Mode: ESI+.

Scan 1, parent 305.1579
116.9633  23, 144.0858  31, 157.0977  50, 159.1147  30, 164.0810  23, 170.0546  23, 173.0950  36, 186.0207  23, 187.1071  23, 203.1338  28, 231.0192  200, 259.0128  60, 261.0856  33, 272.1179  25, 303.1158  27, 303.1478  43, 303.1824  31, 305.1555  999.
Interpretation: Small ions: 157.0977 C7H13N2O2+. No formula scored well. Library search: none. tR 1.4 min.

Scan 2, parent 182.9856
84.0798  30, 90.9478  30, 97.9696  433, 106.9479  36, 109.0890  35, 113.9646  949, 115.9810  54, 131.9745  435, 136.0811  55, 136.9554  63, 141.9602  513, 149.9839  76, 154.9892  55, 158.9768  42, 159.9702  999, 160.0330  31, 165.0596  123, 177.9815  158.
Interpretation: Likely inorganic or metal-containing ion. tR 1.1 min.

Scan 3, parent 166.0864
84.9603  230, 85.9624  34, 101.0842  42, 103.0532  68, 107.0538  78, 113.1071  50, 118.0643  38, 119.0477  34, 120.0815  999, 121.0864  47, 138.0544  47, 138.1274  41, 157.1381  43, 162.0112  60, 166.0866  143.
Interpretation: Likely formula C9H11NO2 ([M+H]+, ion C9H12NO2+). A better scan would help confirm this. tR 1.2 min.
Peak assignments: 120.0815: C8H10N+ loss of CH2O2; 138.0544: C7H8NO2+ loss of C2H4; 166.0866: C9H12NO2+ precursor
Structure candidates for C9H8O2 [M+NH4]+, most likely first: Cinnamic acid, O=C(O)C=Cc1ccccc1 (18%); none of these (82%)

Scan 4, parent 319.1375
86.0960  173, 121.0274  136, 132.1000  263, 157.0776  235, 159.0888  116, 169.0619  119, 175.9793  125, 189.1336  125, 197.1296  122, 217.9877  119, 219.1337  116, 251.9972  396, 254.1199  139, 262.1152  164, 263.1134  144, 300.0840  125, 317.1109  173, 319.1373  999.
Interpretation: Small ions: 86.0960 C5H12N+. Often a marker: 86.0960 (leucine or isoleucine immonium); isomers are possible. No formula scored well. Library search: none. tR 1.4 min.

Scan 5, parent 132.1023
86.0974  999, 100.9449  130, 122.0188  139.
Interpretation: Likely formula C6H13NO2 ([M+H]+, ion C6H14NO2+). A better scan would help confirm this. tR 1.4 min.
Peak assignments: 86.0974: C5H12N+ loss of CH2O2
Structure candidates for C6H13NO2 [M+H]+, most likely first: Leucine, CC(C)CC(N)C(=O)O (10%); Isoleucine, CCC(C)C(N)C(=O)O (4%); none of these (86%)

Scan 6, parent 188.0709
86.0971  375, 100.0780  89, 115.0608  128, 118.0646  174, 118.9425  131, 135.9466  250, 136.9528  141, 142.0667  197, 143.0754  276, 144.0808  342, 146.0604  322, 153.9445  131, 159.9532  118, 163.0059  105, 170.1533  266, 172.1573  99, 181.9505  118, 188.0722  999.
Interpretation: Composition C11H10NO2+; not identified further. tR 1.4 min.

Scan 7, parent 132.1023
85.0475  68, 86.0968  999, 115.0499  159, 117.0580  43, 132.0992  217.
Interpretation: Likely formula C6H13NO2 ([M+H]+, ion C6H14NO2+). tR 1.1 min.
Peak assignments: 86.0968: C5H12N+ loss of CH2O2
Structure candidates for C6H13NO2 [M+H]+, most likely first: Isoleucine, CCC(C)C(N)C(=O)O (27%); Leucine, CC(C)CC(N)C(=O)O (4%); none of these (69%)

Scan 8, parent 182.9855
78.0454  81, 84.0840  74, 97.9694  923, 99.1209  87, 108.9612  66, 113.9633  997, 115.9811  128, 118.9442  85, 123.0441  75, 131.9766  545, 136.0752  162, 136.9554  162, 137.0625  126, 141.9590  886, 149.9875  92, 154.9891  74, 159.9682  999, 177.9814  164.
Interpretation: Likely inorganic or metal-containing ion. tR 1.1 min.

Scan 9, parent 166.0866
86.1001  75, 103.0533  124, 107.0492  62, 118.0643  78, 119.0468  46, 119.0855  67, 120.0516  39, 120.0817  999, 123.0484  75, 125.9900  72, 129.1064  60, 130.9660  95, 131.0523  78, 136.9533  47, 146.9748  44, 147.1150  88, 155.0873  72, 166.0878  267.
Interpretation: Composition C9H12NO2+; not identified further. tR 1.1 min.
Peak assignments: 107.0492: C7H7O+ loss of C2H5NO; 120.0817: C8H10N+ loss of CH2O2; 166.0878: C9H12NO2+ precursor
Structure candidates, most likely first: Cinnamic acid, O=C(O)C=Cc1ccccc1 as [M+NH4]+ (23%); Phenylalanine, NC(Cc1ccccc1)C(=O)O as [M+H]+ (18%); none of these (59%)

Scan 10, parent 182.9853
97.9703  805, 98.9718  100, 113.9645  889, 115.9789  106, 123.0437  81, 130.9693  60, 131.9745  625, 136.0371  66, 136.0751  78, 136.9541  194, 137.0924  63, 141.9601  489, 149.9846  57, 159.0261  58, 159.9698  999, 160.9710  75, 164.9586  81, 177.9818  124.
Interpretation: Likely inorganic or metal-containing ion. tR 1.2 min.

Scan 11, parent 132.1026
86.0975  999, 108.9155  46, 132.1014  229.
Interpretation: Ion formula probably C6H14NO2+. A better scan would help confirm this. tR 1.3 min.
Peak assignments: 86.0975: C5H12N+ loss of CH2O2; 132.1014: C6H14NO2+ precursor
Structure candidates for C6H13NO2 [M+H]+, most likely first: Isoleucine, CCC(C)C(N)C(=O)O (20%); Leucine, CC(C)CC(N)C(=O)O (3%); none of these (77%)

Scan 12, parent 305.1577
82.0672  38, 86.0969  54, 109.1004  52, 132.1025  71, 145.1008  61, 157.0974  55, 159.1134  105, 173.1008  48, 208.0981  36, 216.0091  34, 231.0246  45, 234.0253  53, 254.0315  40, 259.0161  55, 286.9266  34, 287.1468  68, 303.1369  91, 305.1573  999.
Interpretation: Mass differences fit H2O to 287.1468. Small ions: 159.1134 C7H15N2O2+, 157.0974 C7H13N2O2+, 145.1008 C11H13+, 132.1025 C6H14NO2+, 86.0969 C5H12N+. Often a marker: 86.0969 (leucine or isoleucine immonium); isomers are possible. No formula scored well. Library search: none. tR 1.4 min.

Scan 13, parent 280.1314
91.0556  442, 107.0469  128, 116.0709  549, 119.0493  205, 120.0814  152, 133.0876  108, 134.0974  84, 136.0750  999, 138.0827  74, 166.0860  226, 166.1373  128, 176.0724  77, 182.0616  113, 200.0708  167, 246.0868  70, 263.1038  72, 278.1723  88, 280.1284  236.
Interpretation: Small ions: 134.0974 C9H12N+, 120.0814 C8H10N+, 116.0709 C5H10NO2+. Often a marker: 120.0814 (phenylalanine immonium); isomers are possible. No formula scored well. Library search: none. tR 1.1 min.

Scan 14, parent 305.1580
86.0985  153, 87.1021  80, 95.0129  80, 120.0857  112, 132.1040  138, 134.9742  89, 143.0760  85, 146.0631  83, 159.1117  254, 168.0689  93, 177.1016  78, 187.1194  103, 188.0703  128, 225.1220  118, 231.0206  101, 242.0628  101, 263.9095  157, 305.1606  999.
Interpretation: Small ions: 95.0129 C5H3O2+. No formula scored well. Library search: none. tR 1.3 min.

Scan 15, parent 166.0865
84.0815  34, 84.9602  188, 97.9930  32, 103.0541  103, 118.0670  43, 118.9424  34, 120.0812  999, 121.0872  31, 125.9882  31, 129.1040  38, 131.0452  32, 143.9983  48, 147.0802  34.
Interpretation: Composition C9H12NO2+; not identified further. A better scan would help confirm this. tR 1.2 min.
Peak assignments: 103.0541: C8H7+ loss of CH5NO2; 120.0812: C8H10N+ loss of CH2O2
Structure candidates, most likely first: Cinnamic acid, O=C(O)C=Cc1ccccc1 as [M+NH4]+ (20%); Phenylalanine, NC(Cc1ccccc1)C(=O)O as [M+H]+ (16%); none of these (64%)

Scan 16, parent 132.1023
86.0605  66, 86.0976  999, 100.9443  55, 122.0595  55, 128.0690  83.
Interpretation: Composition C6H14NO2+; not identified further. tR 1.4 min.

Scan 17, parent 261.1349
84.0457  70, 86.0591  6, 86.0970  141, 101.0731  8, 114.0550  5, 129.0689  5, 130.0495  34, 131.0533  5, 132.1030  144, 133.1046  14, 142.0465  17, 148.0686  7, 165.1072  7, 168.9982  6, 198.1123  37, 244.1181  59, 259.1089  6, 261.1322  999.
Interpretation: Small ions: 86.0970 C5H12N+. Often a marker: 86.0970 (leucine or isoleucine immonium); isomers are possible. No formula scored well. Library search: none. tR 1.2 min.

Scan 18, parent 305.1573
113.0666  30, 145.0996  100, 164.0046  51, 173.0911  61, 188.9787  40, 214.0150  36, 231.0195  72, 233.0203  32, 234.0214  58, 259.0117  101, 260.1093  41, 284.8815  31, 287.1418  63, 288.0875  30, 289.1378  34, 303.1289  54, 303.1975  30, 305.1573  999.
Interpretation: Ion formula probably C12H26NaO7+. Another ion of the same compound would help confirm this. tR 1.4 min.

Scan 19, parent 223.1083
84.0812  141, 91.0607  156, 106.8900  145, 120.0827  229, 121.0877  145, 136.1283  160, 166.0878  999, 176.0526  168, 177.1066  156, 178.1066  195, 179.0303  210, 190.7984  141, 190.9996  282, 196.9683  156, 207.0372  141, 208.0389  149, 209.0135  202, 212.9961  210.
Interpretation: Ion formula probably C11H15N2O3+. Some main peaks are unassigned, so the spectrum may be mixed. tR 1.4 min.

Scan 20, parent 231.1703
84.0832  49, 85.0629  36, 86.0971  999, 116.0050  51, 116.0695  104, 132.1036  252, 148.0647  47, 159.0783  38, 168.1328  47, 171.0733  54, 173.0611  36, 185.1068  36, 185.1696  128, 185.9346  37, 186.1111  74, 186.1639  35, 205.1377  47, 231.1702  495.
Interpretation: Likely formula C11H22N2O3 ([M+H]+, ion C11H23N2O3+). A better scan would help confirm this. tR 1.1 min.
Peak assignments: 86.0971: C5H12N+ loss of C6H11NO3; 231.1702: C11H23N2O3+ precursor
Structure candidates for C11H22N2O3 [M+H]+, most likely first: Leucylvaline, CC(C)CC(N)C(=O)NC(C(=O)O)C(C)C (11%); none of these (89%)

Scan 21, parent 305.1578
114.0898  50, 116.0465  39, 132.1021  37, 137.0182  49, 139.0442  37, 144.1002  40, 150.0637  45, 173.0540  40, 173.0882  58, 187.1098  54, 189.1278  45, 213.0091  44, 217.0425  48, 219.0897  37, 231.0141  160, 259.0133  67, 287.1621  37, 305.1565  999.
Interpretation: Ion formula probably C12H26NaO7+. Another ion of the same compound would help confirm this. tR 1.5 min.

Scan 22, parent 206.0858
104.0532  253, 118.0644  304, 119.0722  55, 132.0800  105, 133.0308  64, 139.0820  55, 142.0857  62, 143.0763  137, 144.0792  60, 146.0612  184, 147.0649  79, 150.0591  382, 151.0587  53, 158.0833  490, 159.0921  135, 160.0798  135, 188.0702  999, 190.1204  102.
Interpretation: Ion formula probably C8H16NO3S+. A better scan would help confirm this. tR 1.5 min.

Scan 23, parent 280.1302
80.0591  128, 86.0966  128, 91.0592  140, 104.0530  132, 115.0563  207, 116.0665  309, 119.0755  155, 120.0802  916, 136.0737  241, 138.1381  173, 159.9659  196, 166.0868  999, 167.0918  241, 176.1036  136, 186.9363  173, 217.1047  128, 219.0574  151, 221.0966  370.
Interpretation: Small ions: 86.0966 C5H12N+. No formula scored well. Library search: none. tR 1.3 min.

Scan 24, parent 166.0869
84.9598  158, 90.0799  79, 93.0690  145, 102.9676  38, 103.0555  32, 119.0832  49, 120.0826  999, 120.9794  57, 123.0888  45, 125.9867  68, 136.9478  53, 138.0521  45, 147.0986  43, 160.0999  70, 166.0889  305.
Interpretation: Composition C9H12NO2+; not identified further. tR 1.2 min.

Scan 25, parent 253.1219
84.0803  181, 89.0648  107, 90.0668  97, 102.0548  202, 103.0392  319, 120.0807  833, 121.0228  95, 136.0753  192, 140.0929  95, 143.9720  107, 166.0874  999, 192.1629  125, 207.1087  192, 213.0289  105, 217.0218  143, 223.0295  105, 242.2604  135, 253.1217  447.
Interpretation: Small ions: 140.0929 C5H10N5+, 120.0807 C8H10N+, 103.0392 C4H7O3+, 102.0548 C4H8NO2+, 84.0803 C5H10N+. Often a marker: 120.0807 (phenylalanine immonium), 84.0803 (lysine or pipecolate immonium); isomers are possible. No formula scored well. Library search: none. tR 1.1 min.

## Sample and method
Organism or sample type: Homo sapiens
Instrument: maXis
Preparation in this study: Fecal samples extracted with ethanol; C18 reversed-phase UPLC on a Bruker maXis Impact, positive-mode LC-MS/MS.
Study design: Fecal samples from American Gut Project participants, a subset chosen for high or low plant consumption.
Material: feces
Method: C18 RP-UPLC, Bruker maXis Impact, positive mode
Extract: ethanol
Data set: AGP high/low plant consumption subset
MassIVE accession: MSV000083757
